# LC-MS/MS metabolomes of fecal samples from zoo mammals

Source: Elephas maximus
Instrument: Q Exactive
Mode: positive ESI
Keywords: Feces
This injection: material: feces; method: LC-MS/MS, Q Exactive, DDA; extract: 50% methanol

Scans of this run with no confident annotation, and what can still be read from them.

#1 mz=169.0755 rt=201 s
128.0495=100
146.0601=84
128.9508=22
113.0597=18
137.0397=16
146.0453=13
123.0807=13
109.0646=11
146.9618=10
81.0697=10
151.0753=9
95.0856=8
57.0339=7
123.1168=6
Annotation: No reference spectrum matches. No confident formula. By mass alone: 128.0495 C9H6N+, 123.0807 C8H11O+.

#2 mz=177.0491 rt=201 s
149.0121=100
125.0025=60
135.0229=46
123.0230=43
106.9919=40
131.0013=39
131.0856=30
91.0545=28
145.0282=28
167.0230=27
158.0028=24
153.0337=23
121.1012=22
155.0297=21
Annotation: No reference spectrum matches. No confident formula. By mass alone: 91.0545 C7H7+. Possible markers: 91.0545 (benzyl or tropylium).

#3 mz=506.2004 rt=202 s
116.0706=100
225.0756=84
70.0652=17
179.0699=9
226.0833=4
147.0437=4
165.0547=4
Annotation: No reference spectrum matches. Tentative formulas, best first: C25H32NO10+ (score 0.87, explains 100%). If C25H32NO10+: fragment formulas: 225.0756 C11H13O5+, 179.0699 C10H11O3+, 165.0547 C9H9O3+, 147.0437 C9H7O2+.

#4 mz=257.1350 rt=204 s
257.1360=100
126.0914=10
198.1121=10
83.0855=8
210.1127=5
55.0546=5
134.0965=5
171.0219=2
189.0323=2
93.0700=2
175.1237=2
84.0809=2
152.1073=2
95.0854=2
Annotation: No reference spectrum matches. No confident formula. By mass alone: 95.0854 C7H11+, 93.0700 C7H9+, 83.0855 C6H11+, 55.0546 C4H7+.

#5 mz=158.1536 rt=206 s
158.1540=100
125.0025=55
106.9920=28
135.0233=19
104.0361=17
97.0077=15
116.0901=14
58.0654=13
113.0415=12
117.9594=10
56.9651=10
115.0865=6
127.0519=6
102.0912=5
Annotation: Tentative composition C9H20NO+. This spectrum alone may not be enough to confirm it. Some main peaks are unassigned, so the spectrum may be mixed.

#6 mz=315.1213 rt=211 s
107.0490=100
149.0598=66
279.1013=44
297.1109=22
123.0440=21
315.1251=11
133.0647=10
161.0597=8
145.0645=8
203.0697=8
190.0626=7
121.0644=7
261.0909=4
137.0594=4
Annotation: C18H19O5+; most likely C18H18O5 as [M+H]+. No structure assigned. Likely class: Furanoid lignans. (p = 0.96).
Candidates for C18H18O5 [M+H]+, with the chance of each: 4-Hydroxyenterolactone, O=C1OCC(Cc2cccc(O)c2)C1Cc1ccc(O)c(O)c1 (0.23) | 4'-Hydroxyenterolactone, O=C1OCC(Cc2ccc(O)c(O)c2)C1Cc1cccc(O)c1 (0.20) | 5-Hydroxyenterolactone, O=C1OCC(Cc2cccc(O)c2)C1Cc1cc(O)cc(O)c1 (0.06) | 2'-Hydroxyenterolactone, O=C1OCC(Cc2cccc(O)c2O)C1Cc1cccc(O)c1 (0.05) | something else (0.46)
Annotated peaks: m/z 107.0490 C7H7O+ | m/z 121.0644 C8H9O+ | m/z 123.0440 C7H7O2+ | m/z 133.0647 C9H9O+ | m/z 137.0594 C8H9O2+ | m/z 145.0645 C10H9O+ | m/z 149.0598 C9H9O2+ | m/z 161.0597 C10H9O2+ | m/z 203.0697 C12H11O3+ | m/z 261.0909 C18H13O2+ loss of 3 H2O | m/z 279.1013 C18H15O3+ loss of 2 H2O | m/z 315.1251 precursor

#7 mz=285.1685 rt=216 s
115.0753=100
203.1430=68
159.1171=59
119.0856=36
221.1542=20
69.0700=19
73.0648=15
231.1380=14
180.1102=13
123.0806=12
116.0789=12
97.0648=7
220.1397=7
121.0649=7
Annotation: C15H25O5+; most likely C15H24O5 as [M+H]+. No structure assigned. (p = 0.75).
Annotated peaks: m/z 69.0700 C5H9+ | m/z 73.0648 C4H9O+ | m/z 97.0648 C6H9O+ | m/z 115.0753 C6H11O2+ | m/z 119.0856 C9H11+ | m/z 121.0649 C8H9O+ | m/z 123.0806 C8H11O+ | m/z 159.1171 C12H15+ | m/z 203.1430 C14H19O+ loss of CH6O4 | m/z 221.1542 C14H21O2+ loss of CH2O2 + H2O | m/z 231.1380 C15H19O2+ loss of 3 H2O

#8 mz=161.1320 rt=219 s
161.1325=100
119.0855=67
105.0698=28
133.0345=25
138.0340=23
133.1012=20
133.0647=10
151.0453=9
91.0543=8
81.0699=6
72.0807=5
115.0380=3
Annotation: Composition C12H17+; not identified further. A better scan would help confirm this. (p = 0.94).
Annotated peaks: m/z 81.0699 C6H9+ loss of C6H8 | m/z 91.0543 C7H7+ loss of C5H10 | m/z 105.0698 C8H9+ loss of C4H8 | m/z 119.0855 C9H11+ loss of C3H6 | m/z 133.1012 C10H13+ loss of C2H4 | m/z 161.1325 precursor

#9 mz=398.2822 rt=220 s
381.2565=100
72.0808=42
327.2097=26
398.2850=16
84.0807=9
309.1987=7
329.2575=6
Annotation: Tentative composition C21H40N3O2S+. (p = 0.84).
Annotated peaks: m/z 72.0808 C4H10N+ | m/z 84.0807 C5H10N+ | m/z 309.1987 C17H29N2OS+ loss of C4H11NO | m/z 327.2097 C17H31N2O2S+ loss of C4H9N | m/z 381.2565 C21H37N2O2S+ loss of NH3 | m/z 398.2850 precursor

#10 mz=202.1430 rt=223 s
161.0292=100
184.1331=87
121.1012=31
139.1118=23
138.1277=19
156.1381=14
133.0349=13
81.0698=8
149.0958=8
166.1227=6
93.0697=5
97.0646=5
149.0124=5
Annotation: C10H20NO3+; most likely C10H19NO3 as [M+H]+. No structure assigned. (p = 0.98).
Candidates for C10H19NO3 [M+H]+, with the chance of each: 10-amino-10-oxodecanoic acid, NC(=O)CCCCCCCCC(=O)O (0.44) | something else (0.56)
Annotated peaks: m/z 81.0698 C6H9+ | m/z 93.0697 C7H9+ | m/z 97.0646 C6H9O+ | m/z 121.1012 C9H13+ loss of CH7NO3 | m/z 138.1277 C9H16N+ loss of CH2O2 + H2O | m/z 139.1118 C9H15O+ loss of CH5NO2 | m/z 149.0958 C10H13O+ loss of 2 H2O + NH3 | m/z 156.1381 C9H18NO+ loss of CH2O2 | m/z 166.1227 C10H16NO+ loss of 2 H2O | m/z 184.1331 C10H18NO2+ loss of H2O

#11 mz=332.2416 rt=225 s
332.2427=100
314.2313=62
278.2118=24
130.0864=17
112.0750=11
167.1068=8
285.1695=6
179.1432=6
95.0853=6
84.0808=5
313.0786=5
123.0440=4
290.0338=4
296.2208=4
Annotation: C17H34NO5+; most likely C17H33NO5 as [M+H]+. No structure assigned.

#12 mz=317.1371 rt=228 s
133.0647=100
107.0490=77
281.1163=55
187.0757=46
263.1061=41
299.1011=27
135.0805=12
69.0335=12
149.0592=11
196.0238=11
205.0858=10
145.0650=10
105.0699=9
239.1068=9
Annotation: Tentative composition C18H21O5+. (p = 0.76).
Annotated peaks: m/z 69.0335 C4H5O+ | m/z 105.0699 C8H9+ | m/z 107.0490 C7H7O+ | m/z 133.0647 C9H9O+ | m/z 135.0805 C9H11O+ | m/z 145.0650 C10H9O+ | m/z 149.0592 C9H9O2+ | m/z 187.0757 C12H11O2+ | m/z 205.0858 C12H13O3+ | m/z 239.1068 C16H15O2+ loss of C2H6O3 | m/z 263.1061 C18H15O2+ loss of 3 H2O | m/z 281.1163 C18H17O3+ loss of 2 H2O

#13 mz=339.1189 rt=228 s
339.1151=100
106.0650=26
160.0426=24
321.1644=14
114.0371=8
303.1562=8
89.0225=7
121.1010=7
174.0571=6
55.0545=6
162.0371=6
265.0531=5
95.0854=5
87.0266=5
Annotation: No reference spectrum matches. No confident formula. By mass alone: 121.1010 C9H13+, 106.0650 C7H8N+, 95.0854 C7H11+, 55.0545 C4H7+.

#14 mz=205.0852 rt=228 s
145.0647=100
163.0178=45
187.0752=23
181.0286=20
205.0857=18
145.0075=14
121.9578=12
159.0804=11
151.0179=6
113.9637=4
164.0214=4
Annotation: C12H13O3+; most likely C12H12O3 as [M+H]+. No structure assigned. (p = 0.80).
Annotated peaks: m/z 145.0647 C10H9O+ loss of C2H4O2 | m/z 159.0804 C11H11O+ loss of CH2O2 | m/z 187.0752 C12H11O2+ loss of H2O | m/z 205.0857 precursor

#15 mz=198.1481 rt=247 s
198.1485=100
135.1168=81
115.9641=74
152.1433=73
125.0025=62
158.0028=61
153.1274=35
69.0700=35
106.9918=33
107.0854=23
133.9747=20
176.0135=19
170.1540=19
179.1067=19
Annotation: Tentative composition C11H20NO2+. (p = 0.72).
Annotated peaks: m/z 69.0700 C5H9+ | m/z 107.0854 C8H11+ loss of C3H9NO2 | m/z 135.1168 C10H15+ loss of CH5NO2 | m/z 152.1433 C10H18N+ loss of CH2O2 | m/z 153.1274 C10H17O+ loss of CH3NO | m/z 170.1540 C10H20NO+ loss of CO | m/z 198.1485 precursor
